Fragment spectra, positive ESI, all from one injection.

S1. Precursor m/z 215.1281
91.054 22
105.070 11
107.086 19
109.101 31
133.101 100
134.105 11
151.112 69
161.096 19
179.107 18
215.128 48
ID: A weak lead: FA 11:2;O2, C11H18O4, [M+H]+. RT 2.7 min.
Assigned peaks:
91.054: C7H7+
105.070: C8H9+
107.086: C8H11+
109.101: C8H13+
133.101: C10H13+ loss of CH6O4
151.112: C10H15O+ loss of CH2O2 + H2O
161.096: C11H13O+ loss of 3 H2O
179.107: C11H15O2+ loss of 2 H2O
215.128: C11H19O4+ precursor

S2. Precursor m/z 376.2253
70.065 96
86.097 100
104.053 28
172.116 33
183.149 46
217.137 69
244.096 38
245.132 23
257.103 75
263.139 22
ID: C20H30N3O4+; most likely C20H29N3O4 as [M+H]+. No structure assigned. RT 2.5 min.
Assigned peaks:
70.065: C4H8N+
86.097: C5H12N+
183.149: C10H19N2O+
244.096: C14H14NO3+
245.132: C19H17+
263.139: C14H19N2O3+

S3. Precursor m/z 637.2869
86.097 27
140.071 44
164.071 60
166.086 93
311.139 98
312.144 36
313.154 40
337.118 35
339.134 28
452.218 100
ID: Best ion formula, uncertain: C33H41N4O9+. RT 2.6 min.
Assigned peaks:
86.097: C5H12N+
140.071: C7H10NO2+
164.071: C9H10NO2+
166.086: C9H12NO2+
311.139: C18H19N2O3+
313.154: C18H21N2O3+
337.118: C19H17N2O4+
339.134: C19H19N2O4+
452.218: C25H30N3O5+

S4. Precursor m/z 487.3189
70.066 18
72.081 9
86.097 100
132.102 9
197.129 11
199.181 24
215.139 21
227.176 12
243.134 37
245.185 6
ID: Low-mass fragments fit 86.097 C5H12N+, 72.081 C4H10N+, 70.066 C4H8N+. Possible markers: 86.097 (leucine or isoleucine immonium), 70.066 (proline immonium). Candidate ion formulas, none certain: C25H47N2O5S+, score 0.11. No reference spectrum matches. RT 2.7 min.

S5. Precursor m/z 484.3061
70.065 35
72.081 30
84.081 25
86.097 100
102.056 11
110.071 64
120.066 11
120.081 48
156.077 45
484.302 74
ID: Low-mass fragments fit 120.081 C8H10N+, 120.066 C4H10NO3+, 102.056 C4H8NO2+, 86.097 C5H12N+, 84.081 C5H10N+, 72.081 C4H10N+, 70.065 C4H8N+. Possible markers: 120.081 (phenylalanine immonium), 86.097 (leucine or isoleucine immonium), 84.081 (lysine or pipecolate immonium). No formula scored well. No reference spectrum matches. RT 2.7 min.

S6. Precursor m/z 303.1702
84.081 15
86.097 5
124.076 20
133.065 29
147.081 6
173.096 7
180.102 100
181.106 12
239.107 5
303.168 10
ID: Best ion formula, uncertain: C17H23N2O3+. RT 2.7 min.
Assigned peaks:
84.081: C5H10N+
86.097: C5H12N+
124.076: C7H10NO+
133.065: C9H9O+
147.081: C10H11O+
173.096: C12H13O+
180.102: C10H14NO2+
239.107: C16H15O2+ loss of CH8N2O
303.168: C17H23N2O3+ precursor

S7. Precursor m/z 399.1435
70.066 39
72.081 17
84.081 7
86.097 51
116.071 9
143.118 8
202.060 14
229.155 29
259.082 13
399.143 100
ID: Low-mass fragments fit 116.071 C5H10NO2+, 86.097 C5H12N+, 84.081 C5H10N+, 72.081 C4H10N+, 70.066 C4H8N+. Possible markers: 86.097 (leucine or isoleucine immonium), 70.066 (proline immonium). No formula scored well. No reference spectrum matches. RT 2.5 min.

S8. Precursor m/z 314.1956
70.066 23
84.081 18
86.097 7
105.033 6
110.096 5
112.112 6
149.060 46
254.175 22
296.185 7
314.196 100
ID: Best ion formula, uncertain: C16H28NO5+. The call may need more than this one scan. RT 2.6 min.
Assigned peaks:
105.033: C7H5O+
149.060: C9H9O2+
254.175: C14H24NO3+ loss of C2H4O2
296.185: C16H26NO4+ loss of H2O
314.196: C16H28NO5+ precursor

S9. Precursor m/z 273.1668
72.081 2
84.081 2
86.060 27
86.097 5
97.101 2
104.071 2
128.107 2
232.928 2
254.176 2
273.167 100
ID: Reads as inorganic or metal-containing ion. A better scan would help confirm this. RT 2.5 min.

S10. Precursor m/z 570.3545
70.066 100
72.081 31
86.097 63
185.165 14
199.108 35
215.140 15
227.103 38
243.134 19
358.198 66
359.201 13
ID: Low-mass fragments fit 86.097 C5H12N+, 72.081 C4H10N+, 70.066 C4H8N+. Possible markers: 86.097 (leucine or isoleucine immonium), 70.066 (proline immonium). Candidate ion formulas, none certain: C32H48N3O6+, score 0.12. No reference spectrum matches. RT 2.7 min.

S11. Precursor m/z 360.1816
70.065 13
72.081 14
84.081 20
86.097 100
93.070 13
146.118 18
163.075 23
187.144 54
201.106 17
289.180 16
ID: Best ion formula, uncertain: C20H26NO5+. Class: Benzene and substituted derivatives. A better scan would help confirm this. RT 2.7 min.
Assigned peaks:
93.070: C7H9+
163.075: C10H11O2+
289.180: C18H25O3+ loss of C2HNO2

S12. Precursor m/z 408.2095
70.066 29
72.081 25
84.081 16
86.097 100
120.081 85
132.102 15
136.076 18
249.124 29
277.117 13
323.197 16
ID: Low-mass fragments fit 120.081 C8H10N+, 86.097 C5H12N+, 84.081 C5H10N+, 72.081 C4H10N+, 70.066 C4H8N+. Possible markers: 120.081 (phenylalanine immonium), 86.097 (leucine or isoleucine immonium), 84.081 (lysine or pipecolate immonium). No formula scored well. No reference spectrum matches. RT 2.6 min.

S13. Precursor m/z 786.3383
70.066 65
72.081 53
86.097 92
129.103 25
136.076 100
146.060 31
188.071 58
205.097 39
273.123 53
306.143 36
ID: Low-mass fragments fit 129.103 C6H13N2O+, 86.097 C5H12N+, 72.081 C4H10N+, 70.066 C4H8N+. Possible markers: 86.097 (leucine or isoleucine immonium), 70.066 (proline immonium). No formula scored well. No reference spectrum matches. RT 2.7 min.

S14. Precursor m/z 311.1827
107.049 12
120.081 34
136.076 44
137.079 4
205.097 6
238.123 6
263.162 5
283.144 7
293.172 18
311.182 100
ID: Mass differences fit H2O to 293.172. Low-mass fragments fit 120.081 C8H10N+. Possible markers: 120.081 (phenylalanine immonium). No formula scored well. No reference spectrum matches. RT 2.5 min.

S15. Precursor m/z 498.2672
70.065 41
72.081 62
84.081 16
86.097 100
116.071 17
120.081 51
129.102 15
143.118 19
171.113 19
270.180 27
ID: Low-mass fragments fit 120.081 C8H10N+, 116.071 C5H10NO2+, 86.097 C5H12N+, 84.081 C5H10N+, 72.081 C4H10N+, 70.065 C4H8N+. Possible markers: 120.081 (phenylalanine immonium), 86.097 (leucine or isoleucine immonium), 84.081 (lysine or pipecolate immonium). No formula scored well. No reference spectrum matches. RT 2.7 min.

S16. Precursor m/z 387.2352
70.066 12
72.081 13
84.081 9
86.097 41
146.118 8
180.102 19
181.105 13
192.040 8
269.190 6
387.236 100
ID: Low-mass fragments fit 86.097 C5H12N+, 84.081 C5H10N+, 72.081 C4H10N+, 70.066 C4H8N+. Possible markers: 86.097 (leucine or isoleucine immonium), 84.081 (lysine or pipecolate immonium), 70.066 (proline immonium). No formula scored well. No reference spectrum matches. RT 2.7 min.

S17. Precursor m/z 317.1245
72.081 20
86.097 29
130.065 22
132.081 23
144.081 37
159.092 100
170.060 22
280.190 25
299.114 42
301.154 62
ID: C15H17N4O4+; most likely C15H16N4O4 as [M+H]+. No structure assigned. A better scan would help confirm this. RT 2.5 min.
Assigned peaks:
72.081: C4H10N+
86.097: C5H12N+
130.065: C9H8N+
132.081: C9H10N+
144.081: C10H10N+
159.092: C10H11N2+
170.060: C11H8NO+
299.114: C15H15N4O3+ loss of H2O

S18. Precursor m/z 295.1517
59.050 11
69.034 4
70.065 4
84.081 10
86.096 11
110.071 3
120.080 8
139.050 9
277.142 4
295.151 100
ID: Mass differences fit H2O to 277.142. Candidate ion formulas, none certain: C12H19N6O3+, score 0.75. Top candidate: [M+H]+ of C12H18N6O3. Assuming C12H19N6O3+: peaks explained: 277.142 C12H17N6O2+, 139.050 C6H7N2O2+, 120.080 C8H10N+, 110.071 C5H8N3+, 86.096 C5H12N+, 84.081 C5H10N+, 70.065 C4H8N+, 69.034 C4H5O+, 59.050 C3H7O+. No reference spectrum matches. RT 2.7 min.

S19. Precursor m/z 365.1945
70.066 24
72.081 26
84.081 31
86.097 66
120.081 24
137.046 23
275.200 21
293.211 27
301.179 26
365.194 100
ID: Mass differences fit CH2O2 + H2O to 301.179. Low-mass fragments fit 120.081 C8H10N+, 86.097 C5H12N+, 84.081 C5H10N+, 72.081 C4H10N+, 70.066 C4H8N+. Possible markers: 120.081 (phenylalanine immonium), 86.097 (leucine or isoleucine immonium), 84.081 (lysine or pipecolate immonium). No formula scored well. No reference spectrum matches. RT 2.6 min.

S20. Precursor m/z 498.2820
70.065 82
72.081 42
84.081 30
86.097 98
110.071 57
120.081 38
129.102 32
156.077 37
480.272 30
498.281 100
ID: Mass differences fit H2O to 480.272. Candidate ion formulas, none certain: C24H40N3O8+, score 0.71; C25H44N3O3S2+, score 0.14. Top candidate: [M+H]+ of C24H39N3O8. Assuming C24H40N3O8+: assigned ions: 480.272 C24H38N3O7+, 156.077 C6H10N3O2+, 129.102 C6H13N2O+, 120.081 C8H10N+, 110.071 C5H8N3+, 86.097 C5H12N+, 84.081 C5H10N+, 72.081 C4H10N+, 70.065 C4H8N+. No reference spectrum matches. RT 2.6 min.

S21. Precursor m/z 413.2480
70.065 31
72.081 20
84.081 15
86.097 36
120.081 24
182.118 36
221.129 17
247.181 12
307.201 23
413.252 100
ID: Low-mass fragments fit 120.081 C8H10N+, 86.097 C5H12N+, 84.081 C5H10N+, 72.081 C4H10N+, 70.065 C4H8N+. Possible markers: 120.081 (phenylalanine immonium), 86.097 (leucine or isoleucine immonium), 84.081 (lysine or pipecolate immonium). Candidate ion formulas, none certain: C21H37N2O4S+, score 0.17. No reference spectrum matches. RT 2.6 min.

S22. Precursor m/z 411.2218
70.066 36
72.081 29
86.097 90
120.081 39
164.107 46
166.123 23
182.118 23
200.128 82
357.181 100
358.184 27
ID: Low-mass fragments fit 164.107 C10H14NO+, 120.081 C8H10N+, 86.097 C5H12N+, 72.081 C4H10N+, 70.066 C4H8N+. Possible markers: 120.081 (phenylalanine immonium), 86.097 (leucine or isoleucine immonium), 70.066 (proline immonium). No formula scored well. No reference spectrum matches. RT 2.7 min.

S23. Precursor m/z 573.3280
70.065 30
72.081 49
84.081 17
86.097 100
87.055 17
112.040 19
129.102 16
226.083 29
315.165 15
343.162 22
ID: Low-mass fragments fit 112.040 C5H6NO2+, 87.055 C3H7N2O+, 86.097 C5H12N+, 84.081 C5H10N+, 72.081 C4H10N+, 70.065 C4H8N+. Possible markers: 86.097 (leucine or isoleucine immonium), 84.081 (lysine or pipecolate immonium), 70.065 (proline immonium). No formula scored well. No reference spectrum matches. RT 2.5 min.

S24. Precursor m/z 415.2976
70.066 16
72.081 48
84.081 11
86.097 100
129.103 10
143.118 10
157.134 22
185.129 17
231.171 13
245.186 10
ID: Low-mass fragments fit 129.103 C6H13N2O+, 86.097 C5H12N+, 84.081 C5H10N+, 72.081 C4H10N+, 70.066 C4H8N+. Possible markers: 86.097 (leucine or isoleucine immonium), 70.066 (proline immonium). Candidate ion formulas, none certain: C25H39N2O3+, score 0.10. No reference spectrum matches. RT 2.6 min.

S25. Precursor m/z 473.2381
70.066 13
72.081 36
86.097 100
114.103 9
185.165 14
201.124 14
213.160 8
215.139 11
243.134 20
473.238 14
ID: C24H33N4O6+; most likely C24H32N4O6 as [M+H]+. No structure assigned. A better scan would help confirm this. RT 2.6 min.
Assigned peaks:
70.066: C4H8N+
72.081: C4H10N+
86.097: C5H12N+
114.103: C5H12N3+
185.165: C10H21N2O+
201.124: C9H17N2O3+
213.160: C11H21N2O2+
215.139: C10H19N2O3+
243.134: C11H19N2O4+
473.238: C24H33N4O6+ precursor

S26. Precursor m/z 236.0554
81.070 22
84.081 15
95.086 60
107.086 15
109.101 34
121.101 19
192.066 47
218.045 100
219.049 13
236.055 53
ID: Best ion formula, uncertain: C11H10NO5+. RT 2.7 min.

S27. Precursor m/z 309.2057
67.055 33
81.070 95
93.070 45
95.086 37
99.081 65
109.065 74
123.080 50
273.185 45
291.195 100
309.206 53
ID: Mass differences fit H2O to 291.195, 2 H2O to 273.185. Low-mass fragments fit 95.086 C7H11+, 93.070 C7H9+, 81.070 C6H9+, 67.055 C5H7+. No formula scored well. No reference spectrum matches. RT 2.6 min.

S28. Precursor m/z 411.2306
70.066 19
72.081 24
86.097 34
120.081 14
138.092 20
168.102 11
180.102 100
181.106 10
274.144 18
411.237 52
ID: Low-mass fragments fit 120.081 C8H10N+, 86.097 C5H12N+, 72.081 C4H10N+, 70.066 C4H8N+. Possible markers: 86.097 (leucine or isoleucine immonium), 70.066 (proline immonium). Candidate ion formulas, none certain: C21H35N2O4S+, score 0.12. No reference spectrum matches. RT 2.7 min.

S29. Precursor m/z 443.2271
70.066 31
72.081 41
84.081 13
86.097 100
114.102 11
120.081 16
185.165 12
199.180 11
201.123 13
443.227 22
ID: Low-mass fragments fit 120.081 C8H10N+, 114.102 C5H12N3+, 86.097 C5H12N+, 84.081 C5H10N+, 72.081 C4H10N+, 70.066 C4H8N+. Possible markers: 120.081 (phenylalanine immonium), 86.097 (leucine or isoleucine immonium), 70.066 (proline immonium). No formula scored well. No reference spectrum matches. RT 2.6 min.

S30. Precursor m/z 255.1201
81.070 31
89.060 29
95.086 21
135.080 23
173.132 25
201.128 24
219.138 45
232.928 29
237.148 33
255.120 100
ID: Low-mass fragments fit 95.086 C7H11+, 89.060 C4H9O2+, 81.070 C6H9+. Possible markers: 89.060 (polyethylene glycol unit). No formula scored well. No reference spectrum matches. RT 2.7 min.

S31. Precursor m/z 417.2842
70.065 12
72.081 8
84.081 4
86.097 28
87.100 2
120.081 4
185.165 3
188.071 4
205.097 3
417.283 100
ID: Low-mass fragments fit 120.081 C8H10N+, 86.097 C5H12N+, 84.081 C5H10N+, 72.081 C4H10N+, 70.065 C4H8N+. Possible markers: 120.081 (phenylalanine immonium), 86.097 (leucine or isoleucine immonium), 70.065 (proline immonium). No formula scored well. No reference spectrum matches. RT 2.7 min.

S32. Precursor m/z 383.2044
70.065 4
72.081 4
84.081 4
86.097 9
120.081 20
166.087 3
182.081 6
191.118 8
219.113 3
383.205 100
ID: Low-mass fragments fit 120.081 C8H10N+, 86.097 C5H12N+, 84.081 C5H10N+, 72.081 C4H10N+, 70.065 C4H8N+. Possible markers: 120.081 (phenylalanine immonium), 86.097 (leucine or isoleucine immonium), 84.081 (lysine or pipecolate immonium). Candidate ion formulas, none certain: C15H31N2O9+, score 0.18. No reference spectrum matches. RT 2.7 min.

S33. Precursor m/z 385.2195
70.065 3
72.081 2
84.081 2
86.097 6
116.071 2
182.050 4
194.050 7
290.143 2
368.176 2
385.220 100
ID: Low-mass fragments fit 116.071 C5H10NO2+, 86.097 C5H12N+, 84.081 C5H10N+, 72.081 C4H10N+, 70.065 C4H8N+. Possible markers: 86.097 (leucine or isoleucine immonium), 84.081 (lysine or pipecolate immonium), 70.065 (proline immonium). No formula scored well. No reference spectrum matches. RT 2.5 min.

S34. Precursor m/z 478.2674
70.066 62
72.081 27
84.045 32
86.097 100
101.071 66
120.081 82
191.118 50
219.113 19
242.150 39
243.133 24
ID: C23H36N5O6+; most likely C23H35N5O6 as [M+H]+. No structure assigned. Class: Polypeptides. A better scan would help confirm this. RT 2.6 min.
Assigned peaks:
70.066: C4H8N+
72.081: C4H10N+
84.045: C4H6NO+
86.097: C5H12N+
101.071: C4H9N2O+
120.081: C8H10N+
191.118: C11H15N2O+
219.113: C12H15N2O2+
242.150: C11H20N3O3+
Chance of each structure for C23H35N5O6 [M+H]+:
CC(C)C(NC(=O)C(NC(=O)C(Cc1ccccc1)NC(=O)C(N)CC(N)=O)C(C)C)C(=O)O (in silico): 0.17
other: 0.83

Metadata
Sample origin: Mus musculus
Instrument: Q Exactive
Preparation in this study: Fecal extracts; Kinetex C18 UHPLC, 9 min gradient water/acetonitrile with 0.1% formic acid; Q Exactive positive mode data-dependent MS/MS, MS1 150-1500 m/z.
Method: C18 UHPLC, Q Exactive, positive mode
Strain: C57BL/6N
Material: feces
Study: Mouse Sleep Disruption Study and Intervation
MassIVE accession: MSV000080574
